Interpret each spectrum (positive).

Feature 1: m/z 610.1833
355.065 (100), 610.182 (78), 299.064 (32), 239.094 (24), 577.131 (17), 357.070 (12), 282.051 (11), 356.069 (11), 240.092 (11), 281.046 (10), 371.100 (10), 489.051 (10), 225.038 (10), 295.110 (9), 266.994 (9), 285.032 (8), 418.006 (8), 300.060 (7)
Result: Likely siloxane background ion. This scan alone may not settle the call. Retention 14.3 min.

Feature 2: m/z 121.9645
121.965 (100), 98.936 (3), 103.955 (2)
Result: Likely inorganic or metal-containing ion. This scan alone may not settle the call. Retention 14.4 min.

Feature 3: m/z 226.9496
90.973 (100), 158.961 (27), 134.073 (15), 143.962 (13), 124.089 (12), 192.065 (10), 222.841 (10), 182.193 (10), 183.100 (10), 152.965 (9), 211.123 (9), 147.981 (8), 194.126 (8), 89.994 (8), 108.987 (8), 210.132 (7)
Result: Likely salt cluster ion: C3HO4F3Na3+. Retention 14.5 min.

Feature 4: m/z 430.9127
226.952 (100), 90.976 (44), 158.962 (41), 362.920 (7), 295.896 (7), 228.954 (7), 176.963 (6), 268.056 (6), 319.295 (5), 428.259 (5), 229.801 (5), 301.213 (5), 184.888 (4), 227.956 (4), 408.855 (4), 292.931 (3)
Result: Likely inorganic or metal-containing ion. Retention 14.6 min.

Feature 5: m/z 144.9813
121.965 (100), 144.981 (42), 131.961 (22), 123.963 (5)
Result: Likely inorganic or metal-containing ion. Retention 14.6 min.

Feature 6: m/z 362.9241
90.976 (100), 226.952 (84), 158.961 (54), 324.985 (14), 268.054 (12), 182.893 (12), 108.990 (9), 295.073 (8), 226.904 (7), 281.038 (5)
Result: Likely inorganic or metal-containing ion. Retention 14.6 min.

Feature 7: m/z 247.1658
124.086 (100, C6H10N3+ (loss of C6H9N3)), 247.166 (30, C12H19N6+ (precursor)), 164.986 (13), 125.085 (12), 148.086 (5, C8H10N3+ (loss of C4H9N3)), 189.111 (4, C10H13N4+ (loss of C2H6N2)), 230.130 (4), 182.954 (4), 206.138 (3), 147.076 (3), 149.087 (3), 199.982 (3), 166.981 (2)
Result: The ion is C12H19N6+. This scan alone may not settle the call. Retention 14.6 min.

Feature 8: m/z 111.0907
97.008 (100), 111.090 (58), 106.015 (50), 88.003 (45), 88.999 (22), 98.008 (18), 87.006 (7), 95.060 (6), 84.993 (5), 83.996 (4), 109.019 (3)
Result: Not annotated. Retention 14.6 min.

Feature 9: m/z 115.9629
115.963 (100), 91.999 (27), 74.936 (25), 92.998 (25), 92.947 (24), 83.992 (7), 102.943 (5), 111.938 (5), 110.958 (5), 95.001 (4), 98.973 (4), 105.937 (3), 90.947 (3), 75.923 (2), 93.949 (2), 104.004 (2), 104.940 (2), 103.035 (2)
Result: Likely inorganic or metal-containing ion. This scan alone may not settle the call. Retention 14.7 min.

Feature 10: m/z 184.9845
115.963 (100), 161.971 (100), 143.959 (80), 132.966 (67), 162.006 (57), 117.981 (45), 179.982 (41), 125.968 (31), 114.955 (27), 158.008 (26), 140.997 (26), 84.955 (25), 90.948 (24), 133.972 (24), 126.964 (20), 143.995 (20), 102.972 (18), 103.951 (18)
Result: Likely inorganic or metal-containing ion. This scan alone may not settle the call. Retention 14.7 min.

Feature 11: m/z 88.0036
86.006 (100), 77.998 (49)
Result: Likely inorganic or metal-containing ion. This scan alone may not settle the call. Retention 14.7 min.

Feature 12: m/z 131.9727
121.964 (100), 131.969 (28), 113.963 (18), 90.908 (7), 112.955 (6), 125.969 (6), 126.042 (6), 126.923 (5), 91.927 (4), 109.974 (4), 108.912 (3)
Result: Likely iron adduct ion: FeC2H6NO2+. This scan alone may not settle the call. Retention 14.7 min.

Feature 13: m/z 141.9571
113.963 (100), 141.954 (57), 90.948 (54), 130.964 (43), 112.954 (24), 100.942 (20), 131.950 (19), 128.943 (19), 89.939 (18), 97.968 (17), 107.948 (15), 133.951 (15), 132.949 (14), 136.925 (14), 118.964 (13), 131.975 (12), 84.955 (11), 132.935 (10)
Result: Likely inorganic or metal-containing ion. Retention 14.7 min.

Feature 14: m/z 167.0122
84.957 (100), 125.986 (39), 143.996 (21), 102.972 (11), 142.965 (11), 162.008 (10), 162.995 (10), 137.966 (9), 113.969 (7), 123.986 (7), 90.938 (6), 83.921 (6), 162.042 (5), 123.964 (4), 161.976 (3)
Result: Likely inorganic or metal-containing ion. Retention 14.8 min.

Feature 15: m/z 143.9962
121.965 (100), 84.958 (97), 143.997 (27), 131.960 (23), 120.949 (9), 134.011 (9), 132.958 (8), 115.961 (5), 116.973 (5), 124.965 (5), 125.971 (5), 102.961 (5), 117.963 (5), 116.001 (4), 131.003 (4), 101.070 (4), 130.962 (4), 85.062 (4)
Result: Likely inorganic or metal-containing ion. Retention 14.8 min.

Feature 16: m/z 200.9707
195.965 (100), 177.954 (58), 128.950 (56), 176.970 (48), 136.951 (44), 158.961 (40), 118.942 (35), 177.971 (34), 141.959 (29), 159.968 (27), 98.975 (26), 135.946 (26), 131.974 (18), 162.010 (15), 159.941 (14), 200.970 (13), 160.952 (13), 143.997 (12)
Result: Likely inorganic or metal-containing ion. Retention 14.8 min.

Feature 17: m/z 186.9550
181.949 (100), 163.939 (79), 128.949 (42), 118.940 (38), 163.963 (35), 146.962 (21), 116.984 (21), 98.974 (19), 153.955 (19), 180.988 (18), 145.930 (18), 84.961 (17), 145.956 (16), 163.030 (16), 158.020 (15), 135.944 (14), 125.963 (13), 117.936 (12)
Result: Likely inorganic or metal-containing ion. This scan alone may not settle the call. Retention 14.8 min.

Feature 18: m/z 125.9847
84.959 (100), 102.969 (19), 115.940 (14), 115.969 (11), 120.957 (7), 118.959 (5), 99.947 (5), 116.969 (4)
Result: Likely calcium adduct ion: CaC3H4NO2+. Retention 14.9 min.

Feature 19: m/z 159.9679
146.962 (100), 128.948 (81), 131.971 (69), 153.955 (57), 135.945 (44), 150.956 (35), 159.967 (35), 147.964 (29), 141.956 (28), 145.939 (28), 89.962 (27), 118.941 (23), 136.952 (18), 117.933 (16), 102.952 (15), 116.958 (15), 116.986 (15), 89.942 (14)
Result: Likely inorganic or metal-containing ion. This scan alone may not settle the call. Retention 14.9 min.

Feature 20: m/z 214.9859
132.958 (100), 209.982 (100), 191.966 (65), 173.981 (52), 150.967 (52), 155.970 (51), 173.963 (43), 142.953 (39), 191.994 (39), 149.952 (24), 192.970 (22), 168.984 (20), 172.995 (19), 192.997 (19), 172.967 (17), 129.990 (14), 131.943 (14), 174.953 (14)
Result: Likely inorganic or metal-containing ion. This scan alone may not settle the call. Retention 14.9 min.

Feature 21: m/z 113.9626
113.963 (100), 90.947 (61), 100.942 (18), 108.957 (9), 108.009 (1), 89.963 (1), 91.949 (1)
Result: Likely inorganic or metal-containing ion. This scan alone may not settle the call. Retention 14.9 min.

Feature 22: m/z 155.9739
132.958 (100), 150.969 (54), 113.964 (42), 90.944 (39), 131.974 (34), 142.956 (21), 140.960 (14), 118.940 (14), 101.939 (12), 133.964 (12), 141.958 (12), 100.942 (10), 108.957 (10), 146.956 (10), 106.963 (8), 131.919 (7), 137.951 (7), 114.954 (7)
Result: Likely inorganic or metal-containing ion. This scan alone may not settle the call. Retention 15.0 min.

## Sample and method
Source: Citrus sinensis
Acquired on: maXis 4G
Material: leaf
Strain: Valencia orange
Extract: ethanol
Project: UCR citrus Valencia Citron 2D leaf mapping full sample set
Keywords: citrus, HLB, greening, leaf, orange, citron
